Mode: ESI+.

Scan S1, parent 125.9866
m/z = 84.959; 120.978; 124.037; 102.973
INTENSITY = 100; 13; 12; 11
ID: Reads as inorganic or metal-containing ion. tR 6.2 min.

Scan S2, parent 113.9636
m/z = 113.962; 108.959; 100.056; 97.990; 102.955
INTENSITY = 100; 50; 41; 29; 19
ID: Probably not a sample metabolite as such: iron adduct ion, FeC2H4NO+. This scan alone may not settle the call. tR 6.3 min.

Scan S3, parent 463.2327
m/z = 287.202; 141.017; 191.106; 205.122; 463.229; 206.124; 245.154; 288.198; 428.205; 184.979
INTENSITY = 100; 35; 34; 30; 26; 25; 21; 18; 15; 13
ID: C25H35O8+; most likely C25H34O8 as [M+H]+. No structure assigned. tR 6.4 min.
Annotated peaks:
  m/z 141.017 C6H5O4+
  m/z 191.106 C12H15O2+
  m/z 205.122 C13H17O2+
  m/z 245.154 C16H21O2+
  m/z 287.202 C19H27O2+
  m/z 463.229 C25H35O8+ precursor

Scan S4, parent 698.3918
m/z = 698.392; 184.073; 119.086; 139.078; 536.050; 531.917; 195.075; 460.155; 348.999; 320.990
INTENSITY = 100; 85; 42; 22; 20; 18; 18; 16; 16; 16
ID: Low-mass fragments fit 119.086 C9H11+. tR 6.4 min.

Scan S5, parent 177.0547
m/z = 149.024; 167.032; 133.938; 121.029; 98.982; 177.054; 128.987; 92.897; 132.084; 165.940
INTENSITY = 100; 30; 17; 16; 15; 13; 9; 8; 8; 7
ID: The ion is C10H9O3+. This scan alone may not settle the call. tR 6.4 min.
Annotated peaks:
  m/z 121.029 C7H5O2+
  m/z 149.024 C8H5O3+
  m/z 177.054 C10H9O3+ precursor
Structure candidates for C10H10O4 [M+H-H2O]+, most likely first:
  Monoethyl phthalate, CCOC(=O)c1ccccc1C(=O)O: 32%
  something else: 68%

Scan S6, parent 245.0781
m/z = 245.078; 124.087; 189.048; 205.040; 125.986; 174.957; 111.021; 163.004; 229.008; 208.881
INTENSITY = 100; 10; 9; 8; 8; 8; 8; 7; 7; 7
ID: Best ion formula, uncertain: C12H14NaO4+. tR 6.4 min.

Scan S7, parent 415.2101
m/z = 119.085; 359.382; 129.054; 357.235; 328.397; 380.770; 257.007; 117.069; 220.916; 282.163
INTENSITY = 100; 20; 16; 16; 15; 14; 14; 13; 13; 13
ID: Best ion formula, uncertain: C22H32NaO6+. tR 6.5 min.

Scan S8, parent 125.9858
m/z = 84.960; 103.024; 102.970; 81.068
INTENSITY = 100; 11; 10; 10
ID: Reads as inorganic or metal-containing ion. tR 6.5 min.

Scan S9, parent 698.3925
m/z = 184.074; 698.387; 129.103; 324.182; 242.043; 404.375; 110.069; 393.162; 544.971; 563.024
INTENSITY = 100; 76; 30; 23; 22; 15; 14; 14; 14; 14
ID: Low-mass fragments fit 129.103 C6H13N2O+. tR 6.6 min.

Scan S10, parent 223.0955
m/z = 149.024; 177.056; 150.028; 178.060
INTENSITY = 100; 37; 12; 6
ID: Likely Diethyl phthalate, CCOC(=O)c1ccccc1C(=O)OCC (C12H14O4, [M+H]+). Class: Benzene and substituted derivatives. tR 6.6 min.
Annotated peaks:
  m/z 149.024 C8H5O3+
Structure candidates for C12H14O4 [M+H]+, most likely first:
  Diethyl phthalate, CCOC(=O)c1ccccc1C(=O)OCC: 87%
  something else: 13%

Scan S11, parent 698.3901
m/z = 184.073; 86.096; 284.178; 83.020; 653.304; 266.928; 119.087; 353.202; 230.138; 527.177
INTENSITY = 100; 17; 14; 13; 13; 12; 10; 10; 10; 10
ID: Low-mass fragments fit 86.096 C5H12N+. tR 6.6 min.

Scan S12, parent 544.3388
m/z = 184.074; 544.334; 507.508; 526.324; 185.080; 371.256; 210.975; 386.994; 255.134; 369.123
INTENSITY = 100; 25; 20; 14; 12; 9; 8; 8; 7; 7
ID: C28H51NO7P+; most likely C28H50NO7P as [M+H]+. No structure assigned. tR 6.7 min.
Annotated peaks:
  m/z 184.074 C5H15NO4P+
  m/z 255.134 C10H24O5P+
  m/z 371.256 C17H40O6P+
  m/z 544.334 C28H51NO7P+ precursor

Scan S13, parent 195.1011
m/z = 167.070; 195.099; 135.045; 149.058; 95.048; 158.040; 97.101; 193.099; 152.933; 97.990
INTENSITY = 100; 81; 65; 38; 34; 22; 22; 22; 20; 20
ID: Losses from the precursor: C2H4 to 167.070. Low-mass fragments fit 97.101 C7H13+. tR 6.7 min.

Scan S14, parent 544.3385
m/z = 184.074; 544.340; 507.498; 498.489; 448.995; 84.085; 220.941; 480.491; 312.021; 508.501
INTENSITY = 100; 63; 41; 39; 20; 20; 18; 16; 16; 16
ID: Best ion formula, uncertain: C28H51NO7P+. Much of the strong signal is not assigned to this ion. tR 6.7 min.

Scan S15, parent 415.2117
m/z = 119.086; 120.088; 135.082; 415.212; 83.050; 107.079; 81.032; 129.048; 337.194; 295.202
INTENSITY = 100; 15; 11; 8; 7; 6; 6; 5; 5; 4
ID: C24H31O6+; most likely C24H30O6 as [M+H]+. No structure assigned. tR 6.7 min.
Annotated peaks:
  m/z 119.086 C9H11+
Structure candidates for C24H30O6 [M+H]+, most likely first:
  Austinoneol, C=C1C2(C)CC3=C(C)C4(C=CC(=O)OC4(C)C)CCC3(C)C1(C(=O)OC)C(=O)C2O: 14%
  something else: 86%

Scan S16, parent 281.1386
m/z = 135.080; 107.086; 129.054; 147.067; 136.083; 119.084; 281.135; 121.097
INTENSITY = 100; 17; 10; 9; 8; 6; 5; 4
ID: The ion is C15H21O5+. This scan alone may not settle the call. tR 6.8 min.
Annotated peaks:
  m/z 107.086 C8H11+
  m/z 129.054 C6H9O3+
  m/z 135.080 C9H11O+

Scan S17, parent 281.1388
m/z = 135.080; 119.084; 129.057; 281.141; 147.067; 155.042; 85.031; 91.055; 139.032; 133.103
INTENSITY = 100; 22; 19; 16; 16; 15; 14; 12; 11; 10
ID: Best ion formula, uncertain: C15H21O5+. tR 6.8 min.

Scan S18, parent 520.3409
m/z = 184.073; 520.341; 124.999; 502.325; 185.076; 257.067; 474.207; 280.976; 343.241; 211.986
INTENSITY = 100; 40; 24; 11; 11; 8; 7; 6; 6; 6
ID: Tentatively the lipid LPC 18:2 (C26H50NO7P, [M+H]+). tR 6.9 min.
Annotated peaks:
  m/z 124.999 C2H6O4P+
  m/z 184.073 C5H15NO4P+
  m/z 343.241 C19H36O3P+

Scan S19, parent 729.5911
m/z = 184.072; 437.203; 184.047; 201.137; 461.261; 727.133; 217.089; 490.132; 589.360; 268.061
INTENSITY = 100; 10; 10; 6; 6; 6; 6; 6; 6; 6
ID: The ion is C41H82N2O6P+. tR 6.9 min.

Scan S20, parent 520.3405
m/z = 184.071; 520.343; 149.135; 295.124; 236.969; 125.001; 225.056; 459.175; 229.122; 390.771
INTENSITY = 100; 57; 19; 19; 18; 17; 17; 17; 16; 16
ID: Best ion formula, uncertain: C26H51NO7P+. Much of the strong signal is not assigned to this ion. tR 6.9 min.

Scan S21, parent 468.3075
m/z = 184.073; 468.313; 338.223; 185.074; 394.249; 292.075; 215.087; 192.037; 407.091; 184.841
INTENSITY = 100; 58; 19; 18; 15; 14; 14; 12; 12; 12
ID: Tentative formulas, best first: C22H47NO7P+ (39% of fragment height). tR 7.0 min.

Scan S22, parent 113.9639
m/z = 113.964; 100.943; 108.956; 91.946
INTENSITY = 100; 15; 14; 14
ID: Probably not a sample metabolite as such: iron adduct ion, FeC2H4NO+. This scan alone may not settle the call. tR 7.0 min.

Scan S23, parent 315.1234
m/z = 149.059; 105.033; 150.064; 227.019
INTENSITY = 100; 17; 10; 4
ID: Likely Diethylene glycol dibenzoate, O=C(OCCOCCOC(=O)c1ccccc1)c1ccccc1 (C18H18O5, [M+H]+). This scan alone may not settle the call. tR 7.1 min.
Annotated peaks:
  m/z 105.033 C7H5O+ benzoyl
  m/z 149.059 C9H9O2+ (*CCOC(=O)c1ccccc1)
Structure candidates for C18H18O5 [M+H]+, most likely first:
  Diethylene glycol dibenzoate, O=C(OCCOCCOC(=O)c1ccccc1)c1ccccc1: 72%
  something else: 28%

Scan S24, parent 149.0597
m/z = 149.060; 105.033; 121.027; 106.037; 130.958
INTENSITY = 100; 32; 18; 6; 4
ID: C9H9O2+; most likely C9H8O2 as [M+H]+. No structure assigned. tR 7.1 min.
Annotated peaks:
  m/z 105.033 C7H5O+
  m/z 149.060 C9H9O2+ precursor
Structure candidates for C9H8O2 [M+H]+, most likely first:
  Vinyl benzoate, C=COC(=O)c1ccccc1: 38%
  4-Chromanone, O=C1CCOc2ccccc21: 3%
  something else: 59%

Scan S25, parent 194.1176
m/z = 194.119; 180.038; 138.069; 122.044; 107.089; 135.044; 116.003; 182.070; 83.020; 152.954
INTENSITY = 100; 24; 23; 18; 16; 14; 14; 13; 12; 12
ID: Best ion formula, uncertain: C11H16NO2+. tR 7.2 min.

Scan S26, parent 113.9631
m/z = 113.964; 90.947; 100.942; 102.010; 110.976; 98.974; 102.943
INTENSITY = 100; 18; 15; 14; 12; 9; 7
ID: Reads as inorganic or metal-containing ion. tR 7.2 min.

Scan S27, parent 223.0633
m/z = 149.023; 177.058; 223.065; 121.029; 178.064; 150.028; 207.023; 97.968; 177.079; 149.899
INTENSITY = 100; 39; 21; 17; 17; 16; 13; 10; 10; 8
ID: Probably not a sample metabolite as such: calcium adduct ion, CaC10H15O3+. This scan alone may not settle the call. tR 7.2 min.

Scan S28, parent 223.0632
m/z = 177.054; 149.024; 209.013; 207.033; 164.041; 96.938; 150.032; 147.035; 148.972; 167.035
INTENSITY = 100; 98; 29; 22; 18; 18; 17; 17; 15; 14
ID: Probably not a sample metabolite as such: calcium adduct ion, CaC10H15O3+. tR 7.3 min.

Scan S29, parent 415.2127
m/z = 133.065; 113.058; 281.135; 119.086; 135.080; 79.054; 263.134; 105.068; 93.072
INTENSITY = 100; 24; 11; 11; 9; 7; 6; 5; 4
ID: Best ion formula, uncertain: C24H31O6+. This scan alone may not settle the call. tR 7.3 min.
Annotated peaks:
  m/z 79.054 C6H7+
  m/z 119.086 C9H11+
  m/z 133.065 C9H9O+
  m/z 135.080 C9H11O+

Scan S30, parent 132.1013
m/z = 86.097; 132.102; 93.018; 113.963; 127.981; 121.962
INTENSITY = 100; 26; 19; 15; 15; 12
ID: Best ion formula, uncertain: C6H14NO2+. tR 7.4 min.
Annotated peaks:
  m/z 86.097 C5H12N+
  m/z 132.102 C6H14NO2+ precursor
Structure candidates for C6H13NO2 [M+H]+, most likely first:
  Isoleucine, CCC(C)C(N)C(=O)O: 14%
  something else: 86%

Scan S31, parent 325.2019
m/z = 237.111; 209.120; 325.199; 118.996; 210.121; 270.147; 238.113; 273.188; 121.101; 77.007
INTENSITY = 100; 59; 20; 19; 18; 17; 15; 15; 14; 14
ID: Low-mass fragments fit 121.101 C9H13+. tR 7.4 min.

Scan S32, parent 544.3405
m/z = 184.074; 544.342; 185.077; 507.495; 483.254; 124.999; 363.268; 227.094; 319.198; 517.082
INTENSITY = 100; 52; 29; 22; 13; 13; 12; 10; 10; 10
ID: Tentatively the lipid LPC 20:4 (C28H50NO7P, [M+H]+). tR 7.5 min.
Annotated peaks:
  m/z 184.074 C5H15NO4P+
  m/z 363.268 C26H35O+
  m/z 544.342 C28H51NO7P+ precursor

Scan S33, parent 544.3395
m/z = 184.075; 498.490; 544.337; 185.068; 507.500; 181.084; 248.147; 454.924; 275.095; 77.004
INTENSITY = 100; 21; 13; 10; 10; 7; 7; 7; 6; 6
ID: C28H51NO7P+; most likely C28H50NO7P as [M+H]+. No structure assigned. Class: Glycerophospholipids. tR 7.5 min.
Annotated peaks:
  m/z 184.075 C12H10NO+

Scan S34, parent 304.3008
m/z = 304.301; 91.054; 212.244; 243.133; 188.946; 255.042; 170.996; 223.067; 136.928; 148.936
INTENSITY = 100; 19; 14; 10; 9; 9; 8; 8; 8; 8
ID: The ion is C21H38N+. This scan alone may not settle the call. tR 7.6 min.

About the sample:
Acquired on: maXis 4G
Study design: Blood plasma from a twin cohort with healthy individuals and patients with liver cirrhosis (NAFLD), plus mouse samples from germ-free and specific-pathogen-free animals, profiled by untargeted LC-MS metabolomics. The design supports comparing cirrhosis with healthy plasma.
Run type: blank
Data set: Nobel twin study blood plasma
